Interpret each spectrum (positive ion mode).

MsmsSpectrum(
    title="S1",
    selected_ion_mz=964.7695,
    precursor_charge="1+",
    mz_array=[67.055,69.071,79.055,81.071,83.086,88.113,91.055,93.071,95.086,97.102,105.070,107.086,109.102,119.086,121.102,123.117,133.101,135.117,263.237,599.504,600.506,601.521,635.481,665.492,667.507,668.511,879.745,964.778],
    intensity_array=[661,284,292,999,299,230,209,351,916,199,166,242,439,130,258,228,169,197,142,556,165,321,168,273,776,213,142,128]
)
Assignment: Low-mass fragments fit 135.117 C10H15+, 133.101 C10H13+, 123.117 C9H15+, 121.102 C9H13+, 119.086 C9H11+, 109.102 C8H13+, 107.086 C8H11+, 105.070 C8H9+, 97.102 C7H13+, 95.086 C7H11+, 93.071 C7H9+, 91.055 C7H7+, 88.113 C5H14N+, 83.086 C6H11+, 81.071 C6H9+, 79.055 C6H7+, 69.071 C5H9+, 67.055 C5H7+. Commonly read as 91.055 (benzyl or tropylium), though other structures fit. Formula: undetermined. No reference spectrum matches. It comes off at 15.5 min.

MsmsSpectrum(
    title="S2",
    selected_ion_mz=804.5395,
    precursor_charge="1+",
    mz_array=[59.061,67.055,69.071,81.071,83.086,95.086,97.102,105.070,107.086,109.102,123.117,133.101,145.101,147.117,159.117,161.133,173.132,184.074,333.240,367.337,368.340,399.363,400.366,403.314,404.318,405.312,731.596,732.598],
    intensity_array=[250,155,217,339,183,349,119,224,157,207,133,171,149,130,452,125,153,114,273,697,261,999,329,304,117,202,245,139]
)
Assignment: Low-mass fragments fit 161.133 C12H17+, 159.117 C12H15+, 147.117 C11H15+, 133.101 C10H13+, 123.117 C9H15+, 109.102 C8H13+, 107.086 C8H11+, 105.070 C8H9+, 97.102 C7H13+, 95.086 C7H11+, 83.086 C6H11+, 81.071 C6H9+, 69.071 C5H9+, 67.055 C5H7+, 59.061 C2H7N2+. Formula: undetermined. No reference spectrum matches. It comes off at 15.6 min.

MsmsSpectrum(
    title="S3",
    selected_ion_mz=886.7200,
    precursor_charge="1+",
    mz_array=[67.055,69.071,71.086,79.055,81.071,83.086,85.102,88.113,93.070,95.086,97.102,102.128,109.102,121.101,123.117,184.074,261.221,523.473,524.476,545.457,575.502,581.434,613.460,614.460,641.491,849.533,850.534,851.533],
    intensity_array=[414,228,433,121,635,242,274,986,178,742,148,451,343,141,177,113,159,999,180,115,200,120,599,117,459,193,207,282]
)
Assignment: Low-mass fragments fit 123.117 C9H15+, 121.101 C9H13+, 109.102 C8H13+, 102.128 C6H16N+, 97.102 C7H13+, 95.086 C7H11+, 93.070 C7H9+, 88.113 C5H14N+, 85.102 C6H13+, 83.086 C6H11+, 81.071 C6H9+, 79.055 C6H7+, 71.086 C5H11+, 69.071 C5H9+, 67.055 C5H7+. Formula: undetermined. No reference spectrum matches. It comes off at 15.6 min.

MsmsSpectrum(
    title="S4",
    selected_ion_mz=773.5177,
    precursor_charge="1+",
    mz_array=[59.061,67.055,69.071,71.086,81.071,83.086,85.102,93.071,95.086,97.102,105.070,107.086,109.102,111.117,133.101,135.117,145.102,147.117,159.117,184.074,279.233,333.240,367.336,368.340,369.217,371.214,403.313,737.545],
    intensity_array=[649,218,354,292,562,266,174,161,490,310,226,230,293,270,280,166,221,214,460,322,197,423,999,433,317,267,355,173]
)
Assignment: Mass differences fit HCl to 737.545. Low-mass fragments fit 159.117 C12H15+, 147.117 C11H15+, 145.102 C11H13+, 135.117 C10H15+, 133.101 C10H13+, 111.117 C8H15+, 109.102 C8H13+, 107.086 C8H11+, 105.070 C8H9+, 97.102 C7H13+, 95.086 C7H11+, 93.071 C7H9+, 85.102 C6H13+, 83.086 C6H11+, 81.071 C6H9+, 71.086 C5H11+, 69.071 C5H9+, 67.055 C5H7+, 59.061 C2H7N2+. Formula: undetermined. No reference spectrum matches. It comes off at 15.6 min.

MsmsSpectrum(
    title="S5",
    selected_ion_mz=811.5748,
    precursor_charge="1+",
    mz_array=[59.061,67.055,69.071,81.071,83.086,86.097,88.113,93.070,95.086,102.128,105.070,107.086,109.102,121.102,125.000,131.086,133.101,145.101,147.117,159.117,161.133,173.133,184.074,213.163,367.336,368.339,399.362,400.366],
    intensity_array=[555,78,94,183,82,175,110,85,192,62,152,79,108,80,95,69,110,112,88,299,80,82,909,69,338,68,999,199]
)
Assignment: Low-mass fragments fit 173.133 C13H17+, 161.133 C12H17+, 159.117 C12H15+, 147.117 C11H15+, 145.101 C11H13+, 133.101 C10H13+, 131.086 C10H11+, 121.102 C9H13+, 109.102 C8H13+, 107.086 C8H11+, 105.070 C8H9+, 102.128 C6H16N+, 95.086 C7H11+, 93.070 C7H9+, 88.113 C5H14N+, 86.097 C5H12N+, 83.086 C6H11+, 81.071 C6H9+, 69.071 C5H9+, 67.055 C5H7+, 59.061 C2H7N2+. Formula: undetermined. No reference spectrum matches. It comes off at 15.6 min.

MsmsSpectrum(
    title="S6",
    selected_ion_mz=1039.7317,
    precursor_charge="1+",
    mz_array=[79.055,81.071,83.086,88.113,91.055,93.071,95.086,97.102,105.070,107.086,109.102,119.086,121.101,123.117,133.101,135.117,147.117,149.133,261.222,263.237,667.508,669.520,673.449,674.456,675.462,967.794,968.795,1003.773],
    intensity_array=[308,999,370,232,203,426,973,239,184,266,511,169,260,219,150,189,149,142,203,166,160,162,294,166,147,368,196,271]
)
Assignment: Low-mass fragments fit 149.133 C11H17+, 147.117 C11H15+, 135.117 C10H15+, 133.101 C10H13+, 123.117 C9H15+, 121.101 C9H13+, 119.086 C9H11+, 109.102 C8H13+, 107.086 C8H11+, 105.070 C8H9+, 97.102 C7H13+, 95.086 C7H11+, 93.071 C7H9+, 91.055 C7H7+, 88.113 C5H14N+, 83.086 C6H11+, 81.071 C6H9+, 79.055 C6H7+. Commonly read as 91.055 (benzyl or tropylium), though other structures fit. Formula: undetermined. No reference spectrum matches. It comes off at 15.5 min.

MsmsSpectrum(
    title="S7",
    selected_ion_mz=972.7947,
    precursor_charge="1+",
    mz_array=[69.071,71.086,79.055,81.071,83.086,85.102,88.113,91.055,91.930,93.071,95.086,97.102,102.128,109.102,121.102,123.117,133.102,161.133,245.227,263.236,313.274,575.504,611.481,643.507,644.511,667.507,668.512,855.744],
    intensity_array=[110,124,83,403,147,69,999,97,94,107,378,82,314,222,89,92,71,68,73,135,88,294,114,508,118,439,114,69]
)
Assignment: Ion formula probably C63H104NO6+. The selected precursor is its M+2 isotope peak. Estimated probability 0.81. It comes off at 15.5 min.

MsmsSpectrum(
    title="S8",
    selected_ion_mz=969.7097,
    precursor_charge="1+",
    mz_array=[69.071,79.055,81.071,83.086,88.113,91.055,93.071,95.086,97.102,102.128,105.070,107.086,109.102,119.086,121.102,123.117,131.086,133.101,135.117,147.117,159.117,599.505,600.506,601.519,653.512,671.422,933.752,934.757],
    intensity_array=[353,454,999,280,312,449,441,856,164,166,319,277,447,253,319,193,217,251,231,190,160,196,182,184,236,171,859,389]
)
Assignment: Low-mass fragments fit 159.117 C12H15+, 147.117 C11H15+, 135.117 C10H15+, 133.101 C10H13+, 131.086 C10H11+, 123.117 C9H15+, 121.102 C9H13+, 119.086 C9H11+, 109.102 C8H13+, 107.086 C8H11+, 105.070 C8H9+, 102.128 C6H16N+, 97.102 C7H13+, 95.086 C7H11+, 93.071 C7H9+, 91.055 C7H7+, 88.113 C5H14N+, 83.086 C6H11+, 81.071 C6H9+, 79.055 C6H7+, 69.071 C5H9+. Commonly read as 91.055 (benzyl or tropylium), though other structures fit. Formula: undetermined. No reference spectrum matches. It comes off at 15.6 min.

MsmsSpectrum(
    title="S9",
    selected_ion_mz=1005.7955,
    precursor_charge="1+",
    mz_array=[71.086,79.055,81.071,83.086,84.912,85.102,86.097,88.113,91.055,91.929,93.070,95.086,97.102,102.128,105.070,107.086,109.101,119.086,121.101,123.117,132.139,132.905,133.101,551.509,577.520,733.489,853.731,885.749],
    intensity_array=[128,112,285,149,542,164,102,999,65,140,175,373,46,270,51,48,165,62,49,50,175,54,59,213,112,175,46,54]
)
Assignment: Low-mass fragments fit 133.101 C10H13+, 132.139 C7H18NO+, 123.117 C9H15+, 119.086 C9H11+, 109.101 C8H13+, 105.070 C8H9+, 102.128 C6H16N+, 95.086 C7H11+, 93.070 C7H9+, 91.055 C7H7+, 88.113 C5H14N+, 86.097 C5H12N+, 85.102 C6H13+, 83.086 C6H11+, 81.071 C6H9+, 79.055 C6H7+, 71.086 C5H11+. Formula: undetermined. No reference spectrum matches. It comes off at 15.5 min.

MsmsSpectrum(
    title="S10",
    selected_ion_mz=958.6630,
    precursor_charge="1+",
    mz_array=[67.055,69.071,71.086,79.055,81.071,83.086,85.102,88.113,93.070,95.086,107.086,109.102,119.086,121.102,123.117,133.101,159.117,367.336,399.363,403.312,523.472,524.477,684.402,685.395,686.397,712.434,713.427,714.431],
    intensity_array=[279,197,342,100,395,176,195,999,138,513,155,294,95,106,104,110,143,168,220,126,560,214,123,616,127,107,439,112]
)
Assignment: Low-mass fragments fit 159.117 C12H15+, 133.101 C10H13+, 123.117 C9H15+, 121.102 C9H13+, 119.086 C9H11+, 109.102 C8H13+, 107.086 C8H11+, 95.086 C7H11+, 93.070 C7H9+, 88.113 C5H14N+, 85.102 C6H13+, 83.086 C6H11+, 81.071 C6H9+, 79.055 C6H7+, 71.086 C5H11+, 69.071 C5H9+, 67.055 C5H7+. Formula: undetermined. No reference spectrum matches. It comes off at 15.5 min.

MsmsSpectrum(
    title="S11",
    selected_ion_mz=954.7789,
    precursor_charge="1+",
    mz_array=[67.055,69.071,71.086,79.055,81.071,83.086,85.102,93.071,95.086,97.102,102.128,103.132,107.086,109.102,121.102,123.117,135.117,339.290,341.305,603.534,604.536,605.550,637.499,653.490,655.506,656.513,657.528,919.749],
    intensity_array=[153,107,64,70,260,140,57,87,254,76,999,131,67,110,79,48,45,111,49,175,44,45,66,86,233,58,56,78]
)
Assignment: Low-mass fragments fit 121.102 C9H13+, 109.102 C8H13+, 107.086 C8H11+, 102.128 C6H16N+, 97.102 C7H13+, 95.086 C7H11+, 93.071 C7H9+, 85.102 C6H13+, 83.086 C6H11+, 81.071 C6H9+, 79.055 C6H7+, 71.086 C5H11+, 69.071 C5H9+, 67.055 C5H7+. Formula: undetermined. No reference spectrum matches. It comes off at 15.5 min.

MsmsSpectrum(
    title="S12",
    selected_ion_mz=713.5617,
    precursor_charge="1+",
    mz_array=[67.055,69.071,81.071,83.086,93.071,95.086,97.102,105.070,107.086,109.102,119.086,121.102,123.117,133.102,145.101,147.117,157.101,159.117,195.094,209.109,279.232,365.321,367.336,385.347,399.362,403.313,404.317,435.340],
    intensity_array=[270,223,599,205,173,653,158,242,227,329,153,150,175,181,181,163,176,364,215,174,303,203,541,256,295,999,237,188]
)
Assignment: Low-mass fragments fit 159.117 C12H15+, 157.101 C12H13+, 147.117 C11H15+, 145.101 C11H13+, 133.102 C10H13+, 123.117 C9H15+, 121.102 C9H13+, 119.086 C9H11+, 109.102 C8H13+, 107.086 C8H11+, 105.070 C8H9+, 97.102 C7H13+, 95.086 C7H11+, 93.071 C7H9+, 83.086 C6H11+, 81.071 C6H9+, 69.071 C5H9+, 67.055 C5H7+. Formula: undetermined. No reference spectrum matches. It comes off at 15.6 min.

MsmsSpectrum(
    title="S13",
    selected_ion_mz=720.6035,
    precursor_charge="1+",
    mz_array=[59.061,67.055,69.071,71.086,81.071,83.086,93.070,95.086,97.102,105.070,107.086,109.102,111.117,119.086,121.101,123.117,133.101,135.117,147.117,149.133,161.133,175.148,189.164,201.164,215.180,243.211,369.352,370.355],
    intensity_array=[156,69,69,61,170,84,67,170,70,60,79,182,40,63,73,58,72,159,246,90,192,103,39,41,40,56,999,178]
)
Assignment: Low-mass fragments fit 161.133 C12H17+, 149.133 C11H17+, 147.117 C11H15+, 135.117 C10H15+, 133.101 C10H13+, 123.117 C9H15+, 121.101 C9H13+, 119.086 C9H11+, 109.102 C8H13+, 107.086 C8H11+, 105.070 C8H9+, 97.102 C7H13+, 95.086 C7H11+, 93.070 C7H9+, 83.086 C6H11+, 81.071 C6H9+, 71.086 C5H11+, 69.071 C5H9+, 67.055 C5H7+, 59.061 C2H7N2+. Formula: undetermined. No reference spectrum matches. It comes off at 15.5 min.

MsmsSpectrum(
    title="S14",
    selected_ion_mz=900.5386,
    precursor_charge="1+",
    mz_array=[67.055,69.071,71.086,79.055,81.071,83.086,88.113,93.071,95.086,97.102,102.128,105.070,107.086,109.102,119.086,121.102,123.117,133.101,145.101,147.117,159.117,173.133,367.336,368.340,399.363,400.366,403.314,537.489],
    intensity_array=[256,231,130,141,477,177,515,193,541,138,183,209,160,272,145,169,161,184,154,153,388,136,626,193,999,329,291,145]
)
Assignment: Low-mass fragments fit 173.133 C13H17+, 159.117 C12H15+, 147.117 C11H15+, 145.101 C11H13+, 133.101 C10H13+, 123.117 C9H15+, 121.102 C9H13+, 119.086 C9H11+, 109.102 C8H13+, 107.086 C8H11+, 105.070 C8H9+, 102.128 C6H16N+, 97.102 C7H13+, 95.086 C7H11+, 93.071 C7H9+, 88.113 C5H14N+, 83.086 C6H11+, 81.071 C6H9+, 79.055 C6H7+, 71.086 C5H11+, 69.071 C5H9+, 67.055 C5H7+. Formula: undetermined. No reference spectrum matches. It comes off at 15.6 min.

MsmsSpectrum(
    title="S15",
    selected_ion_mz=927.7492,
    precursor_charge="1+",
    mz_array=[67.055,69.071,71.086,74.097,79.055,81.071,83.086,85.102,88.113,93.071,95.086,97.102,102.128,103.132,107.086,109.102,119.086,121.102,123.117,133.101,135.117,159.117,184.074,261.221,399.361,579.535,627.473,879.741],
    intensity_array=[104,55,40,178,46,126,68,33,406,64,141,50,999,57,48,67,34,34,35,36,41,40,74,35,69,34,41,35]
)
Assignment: Ion formula probably C61H99O6+. This ion alone may not settle the call. Much of the strong signal is not assigned to this ion. It comes off at 15.6 min.

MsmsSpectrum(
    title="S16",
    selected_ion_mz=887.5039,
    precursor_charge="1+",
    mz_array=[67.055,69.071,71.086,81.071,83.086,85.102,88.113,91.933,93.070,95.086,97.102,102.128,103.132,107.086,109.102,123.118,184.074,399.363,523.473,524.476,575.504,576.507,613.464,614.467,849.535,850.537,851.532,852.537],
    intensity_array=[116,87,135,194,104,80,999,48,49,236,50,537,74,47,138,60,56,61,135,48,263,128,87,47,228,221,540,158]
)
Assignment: Mass differences fit HCl to 851.532. Low-mass fragments fit 123.118 C9H15+, 109.102 C8H13+, 102.128 C6H16N+, 97.102 C7H13+, 95.086 C7H11+, 88.113 C5H14N+, 85.102 C6H13+, 83.086 C6H11+, 81.071 C6H9+, 71.086 C5H11+, 69.071 C5H9+, 67.055 C5H7+. Formula: undetermined. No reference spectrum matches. It comes off at 15.6 min.

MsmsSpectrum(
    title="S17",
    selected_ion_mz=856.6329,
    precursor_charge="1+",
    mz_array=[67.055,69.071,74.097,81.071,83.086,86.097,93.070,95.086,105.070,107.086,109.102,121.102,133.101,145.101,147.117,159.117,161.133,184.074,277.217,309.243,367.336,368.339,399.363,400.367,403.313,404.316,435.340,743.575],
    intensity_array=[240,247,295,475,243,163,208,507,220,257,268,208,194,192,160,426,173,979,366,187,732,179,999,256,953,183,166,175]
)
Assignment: Low-mass fragments fit 161.133 C12H17+, 159.117 C12H15+, 147.117 C11H15+, 145.101 C11H13+, 133.101 C10H13+, 121.102 C9H13+, 109.102 C8H13+, 107.086 C8H11+, 105.070 C8H9+, 95.086 C7H11+, 93.070 C7H9+, 86.097 C5H12N+, 83.086 C6H11+, 81.071 C6H9+, 74.097 C4H12N+, 69.071 C5H9+, 67.055 C5H7+. Formula: undetermined. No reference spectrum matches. It comes off at 15.6 min.

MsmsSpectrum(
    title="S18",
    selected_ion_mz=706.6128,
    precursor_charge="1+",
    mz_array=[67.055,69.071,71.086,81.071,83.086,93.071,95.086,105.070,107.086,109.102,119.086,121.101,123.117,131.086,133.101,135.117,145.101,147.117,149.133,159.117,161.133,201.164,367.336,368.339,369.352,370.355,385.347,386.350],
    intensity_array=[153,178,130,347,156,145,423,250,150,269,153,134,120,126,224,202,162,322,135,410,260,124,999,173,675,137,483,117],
    ann=["C5H7+","C5H9+","C5H11+","C6H9+","C6H11+","C7H9+","C7H11+","C8H9+","C8H11+","C8H13+","C9H11+","C9H13+","C9H15+","C10H11+","C10H13+","C10H15+","C11H13+","C11H15+","C11H17+","C12H15+","C12H17+","C15H21+","C27H43+","","C27H45+","","C27H45O+",""]
)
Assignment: Probably CE 20:4;O, C47H76O3, as [M+NH4]+. Estimated probability 0.81. It comes off at 15.5 min.

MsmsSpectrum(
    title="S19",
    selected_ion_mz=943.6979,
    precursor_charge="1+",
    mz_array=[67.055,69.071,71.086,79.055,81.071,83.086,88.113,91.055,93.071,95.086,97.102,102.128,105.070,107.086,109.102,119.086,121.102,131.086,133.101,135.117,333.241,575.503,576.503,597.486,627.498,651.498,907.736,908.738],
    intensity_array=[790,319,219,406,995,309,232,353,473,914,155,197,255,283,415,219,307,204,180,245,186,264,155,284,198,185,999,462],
    ann=["C5H7+","C5H9+","C5H11+","C6H7+","C6H9+","C6H11+","","C7H7+","C7H9+","C7H11+","C7H13+","","C8H9+","C8H11+","C8H13+","C9H11+","C9H13+","C10H11+","C10H13+","C10H15+","C19H34NaO3+","","","","","","",""]
)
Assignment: Ion formula probably C58H96NaO8+. This ion alone may not settle the call. Estimated probability 0.54. It comes off at 15.5 min.

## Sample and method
Species: Homo sapiens
Mass spectrometer: Q-Exactive
Preparation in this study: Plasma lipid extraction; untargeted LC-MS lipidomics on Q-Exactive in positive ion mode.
Run details: clinical group: normal control; method: positive mode LC-MS, Q-Exactive; material: plasma
Project: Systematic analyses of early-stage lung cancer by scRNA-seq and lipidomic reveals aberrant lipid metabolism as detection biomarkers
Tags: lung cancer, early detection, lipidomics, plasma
